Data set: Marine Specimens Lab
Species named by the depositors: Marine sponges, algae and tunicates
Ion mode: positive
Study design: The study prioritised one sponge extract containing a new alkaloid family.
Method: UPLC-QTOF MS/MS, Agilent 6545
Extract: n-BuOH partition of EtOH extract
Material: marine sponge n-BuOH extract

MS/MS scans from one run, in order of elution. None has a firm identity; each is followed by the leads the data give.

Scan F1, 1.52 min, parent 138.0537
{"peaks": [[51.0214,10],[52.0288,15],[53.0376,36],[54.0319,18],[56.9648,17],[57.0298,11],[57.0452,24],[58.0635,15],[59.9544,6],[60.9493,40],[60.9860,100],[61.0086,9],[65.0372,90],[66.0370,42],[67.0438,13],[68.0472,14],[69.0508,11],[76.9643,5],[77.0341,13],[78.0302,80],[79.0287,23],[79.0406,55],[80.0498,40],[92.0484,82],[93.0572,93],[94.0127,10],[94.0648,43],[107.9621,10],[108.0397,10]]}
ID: The ion is C7H8NO2+. This scan alone may not settle the call.

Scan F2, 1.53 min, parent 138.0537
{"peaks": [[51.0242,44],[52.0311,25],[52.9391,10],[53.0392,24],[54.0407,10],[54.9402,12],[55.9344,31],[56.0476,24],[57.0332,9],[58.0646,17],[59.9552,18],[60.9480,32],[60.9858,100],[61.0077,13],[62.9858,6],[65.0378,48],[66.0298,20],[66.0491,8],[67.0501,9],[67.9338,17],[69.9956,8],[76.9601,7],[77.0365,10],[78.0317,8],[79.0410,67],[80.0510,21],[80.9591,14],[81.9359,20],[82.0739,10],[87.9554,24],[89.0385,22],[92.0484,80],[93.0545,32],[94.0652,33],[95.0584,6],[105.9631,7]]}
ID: The ion is C7H8NO2+. Much of the strong signal is not assigned to this ion.

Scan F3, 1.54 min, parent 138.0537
{"peaks": [[50.0145,7],[51.0219,26,"C4H3+"],[51.9397,11],[52.0294,29],[53.0376,22,"C4H5+"],[55.0168,6,"C3H3O+"],[55.0553,7,"C4H7+"],[55.9361,8],[56.0477,9],[56.9398,8],[57.0227,11],[57.9357,4],[59.0056,6],[60.9482,14],[60.9859,100],[65.0382,13,"C5H5+"],[66.0336,20,"C4H4N+"],[67.0505,6],[68.0452,7],[70.0653,9],[71.0671,11],[74.9302,7],[76.9645,6],[78.0338,36,"C5H4N+"],[79.0405,19],[82.0515,8],[88.9894,4],[90.9865,3],[92.0486,39,"C6H6N+"],[93.0527,8],[94.0082,5],[94.0627,20]]}
ID: The ion is C7H8NO2+. Likely class: Pyridines and derivatives.

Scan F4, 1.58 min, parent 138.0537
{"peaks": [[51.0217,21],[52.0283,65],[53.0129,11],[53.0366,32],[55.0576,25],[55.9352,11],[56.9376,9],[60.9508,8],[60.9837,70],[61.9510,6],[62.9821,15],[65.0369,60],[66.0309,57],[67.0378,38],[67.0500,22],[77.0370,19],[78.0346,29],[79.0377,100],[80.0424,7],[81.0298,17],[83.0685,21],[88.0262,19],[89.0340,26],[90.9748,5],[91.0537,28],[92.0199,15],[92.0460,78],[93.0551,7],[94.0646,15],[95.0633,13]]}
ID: The ion is C7H8NO2+. This scan alone may not settle the call. Much of the strong signal is not assigned to this ion.

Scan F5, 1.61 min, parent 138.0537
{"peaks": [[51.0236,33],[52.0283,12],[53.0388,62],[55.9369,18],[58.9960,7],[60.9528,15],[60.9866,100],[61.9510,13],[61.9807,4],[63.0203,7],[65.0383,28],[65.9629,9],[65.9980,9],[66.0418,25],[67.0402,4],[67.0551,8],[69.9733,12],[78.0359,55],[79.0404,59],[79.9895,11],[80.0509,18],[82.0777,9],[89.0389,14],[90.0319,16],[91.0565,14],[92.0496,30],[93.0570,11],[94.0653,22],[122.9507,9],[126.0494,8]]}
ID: The ion is C7H8NO2+.

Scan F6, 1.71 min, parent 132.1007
{"peaks": [[55.9358,9],[58.0135,6],[58.0662,100,"C3H8N+"],[59.0727,13],[63.9985,6],[70.9400,3],[75.9930,5],[77.0425,13],[91.0587,7],[115.0472,4],[116.0567,4]]}
ID: The ion is C6H14NO2+. This scan alone may not settle the call.

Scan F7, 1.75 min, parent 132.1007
{"peaks": [[51.0235,11,"C4H3+"],[53.0397,4],[58.0648,100,"C3H8N+"],[67.0309,4],[70.9589,3],[72.0793,4,"C4H10N+"],[77.0377,11],[91.0567,16],[117.0548,5]]}
ID: The ion is C6H14NO2+. This scan alone may not settle the call.

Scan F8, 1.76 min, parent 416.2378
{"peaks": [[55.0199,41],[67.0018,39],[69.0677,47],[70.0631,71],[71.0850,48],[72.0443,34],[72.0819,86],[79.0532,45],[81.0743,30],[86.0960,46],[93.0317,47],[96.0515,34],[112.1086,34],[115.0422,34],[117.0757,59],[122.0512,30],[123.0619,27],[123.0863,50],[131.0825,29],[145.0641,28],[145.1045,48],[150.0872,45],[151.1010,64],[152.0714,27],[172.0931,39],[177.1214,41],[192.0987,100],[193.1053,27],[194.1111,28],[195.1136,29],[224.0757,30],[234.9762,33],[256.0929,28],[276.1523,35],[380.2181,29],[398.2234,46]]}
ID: Losses from the precursor: 2 H2O to 380.2181. Small ions: 152.0714 C8H10NO2+, 86.0960 C5H12N+, 72.0819 C4H10N+, 72.0443 C3H6NO+, 71.0850 C5H11+. Possible markers: 86.0960 (leucine or isoleucine immonium).

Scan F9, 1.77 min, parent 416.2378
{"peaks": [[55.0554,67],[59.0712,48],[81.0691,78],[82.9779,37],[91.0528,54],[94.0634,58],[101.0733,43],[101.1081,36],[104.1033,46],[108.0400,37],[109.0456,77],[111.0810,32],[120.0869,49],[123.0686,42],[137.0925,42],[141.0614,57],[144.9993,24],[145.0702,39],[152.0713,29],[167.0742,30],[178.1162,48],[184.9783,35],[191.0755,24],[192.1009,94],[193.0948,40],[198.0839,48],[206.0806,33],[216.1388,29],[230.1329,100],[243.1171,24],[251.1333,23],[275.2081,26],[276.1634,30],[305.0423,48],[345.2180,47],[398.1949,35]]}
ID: Small ions: 101.1081 C5H13N2+, 55.0554 C4H7+.

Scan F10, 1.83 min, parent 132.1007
{"peaks": [[51.0227,4,"C4H3+"],[53.0388,6,"C4H5+"],[58.0656,100,"C3H8N+"],[59.0746,12],[77.0411,4],[91.0542,11]]}
ID: Likely formula C6H13NO2 ([M+H]+, ion C6H14NO2+).

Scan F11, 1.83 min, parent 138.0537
{"peaks": [[51.0248,33],[52.0310,60],[53.0383,93,"C4H5+"],[55.9370,53],[56.9639,29],[60.9515,26],[60.9859,100],[62.9829,15],[65.0393,98,"C5H5+"],[66.0342,82,"C4H4N+"],[66.0437,55],[67.0253,3],[67.0516,26],[67.9827,5],[78.0323,90,"C5H4N+"],[79.0415,87],[81.9393,10],[87.9562,19],[90.9913,5],[92.0497,94,"C6H6N+"],[93.0612,31],[94.0639,71,"C6H8N+"],[95.0447,12],[99.0111,12],[102.0467,7],[115.0568,7]]}
ID: The ion is C7H8NO2+. Likely class: Pyridines and derivatives.

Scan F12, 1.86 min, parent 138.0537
{"peaks": [[51.0227,93,"C4H3+"],[52.0298,92],[53.0367,100],[54.0319,37],[55.0138,6],[55.0266,9],[55.9351,56],[56.0475,10],[57.9304,13],[60.9842,59],[65.0375,95,"C5H5+"],[65.9782,17],[66.0331,40,"C4H4N+"],[66.0455,7],[67.0409,85],[77.0401,7],[78.0320,74],[79.0388,61],[80.0477,29],[81.9351,28],[89.0364,6],[92.0486,63,"C6H6N+"],[93.0558,29],[94.0640,100,"C6H8N+"],[94.0859,5],[95.0671,16],[96.0551,15],[98.9019,5]]}
ID: The ion is C7H8NO2+. Likely class: Pyridines and derivatives. This scan alone may not settle the call.

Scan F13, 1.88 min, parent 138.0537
{"peaks": [[50.0166,21],[51.0226,14,"C4H3+"],[52.0168,7,"C3H2N+"],[52.9509,5],[53.0374,36,"C4H5+"],[54.0307,15],[55.0277,26],[55.0541,29,"C4H7+"],[55.9338,29],[56.9623,27],[60.9859,82],[62.9801,37],[63.0053,9],[63.0209,5],[65.0376,56,"C5H5+"],[65.9363,21],[66.0328,38,"C4H4N+"],[67.0177,7,"C4H3O+"],[67.0383,7],[67.0498,10],[68.0475,21],[70.9811,18],[72.9417,19],[77.0257,22],[77.0372,10,"C6H5+"],[78.0331,100,"C5H4N+"],[79.0407,80],[80.0460,23],[81.9358,24],[82.0649,6,"C5H8N+"],[92.0482,55,"C6H6N+"],[93.0575,20],[94.0605,19],[105.0184,9],[115.0529,22],[120.0753,5]]}
ID: The ion is C7H8NO2+. Likely class: Pyridines and derivatives. This scan alone may not settle the call.

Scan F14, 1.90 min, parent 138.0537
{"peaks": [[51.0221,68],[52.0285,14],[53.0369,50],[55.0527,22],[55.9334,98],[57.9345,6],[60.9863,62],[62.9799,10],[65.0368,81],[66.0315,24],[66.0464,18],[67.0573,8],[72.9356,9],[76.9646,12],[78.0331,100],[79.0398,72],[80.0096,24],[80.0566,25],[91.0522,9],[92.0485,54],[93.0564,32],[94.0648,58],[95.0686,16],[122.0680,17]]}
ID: The ion is C7H8NO2+. Much of the strong signal is not assigned to this ion.

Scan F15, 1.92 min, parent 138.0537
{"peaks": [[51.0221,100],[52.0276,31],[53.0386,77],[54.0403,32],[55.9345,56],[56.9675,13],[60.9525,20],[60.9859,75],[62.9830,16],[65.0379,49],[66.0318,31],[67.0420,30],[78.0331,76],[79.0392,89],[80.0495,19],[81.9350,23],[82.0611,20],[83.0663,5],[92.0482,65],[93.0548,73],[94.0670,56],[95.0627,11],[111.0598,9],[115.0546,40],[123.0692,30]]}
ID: The ion is C7H8NO2+. This scan alone may not settle the call. Much of the strong signal is not assigned to this ion.

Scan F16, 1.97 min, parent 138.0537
{"peaks": [[50.0142,27],[51.0230,37,"C4H3+"],[52.0297,5],[53.0142,14],[53.0377,36,"C4H5+"],[54.0330,8,"C3H4N+"],[55.9338,70],[60.9283,8],[60.9857,100],[65.0375,59,"C5H5+"],[66.0465,25],[67.0541,9,"C5H7+"],[68.9928,13],[76.0159,24],[77.0226,6],[77.0386,18,"C6H5+"],[78.0340,69,"C5H4N+"],[79.0426,41],[81.9338,14],[89.0413,6],[92.0494,35,"C6H6N+"],[93.0561,57],[94.0635,16],[107.0773,12],[108.0873,7],[109.0615,5],[115.0530,23]]}
ID: The ion is C7H8NO2+. Likely class: Pyridines and derivatives. This scan alone may not settle the call.
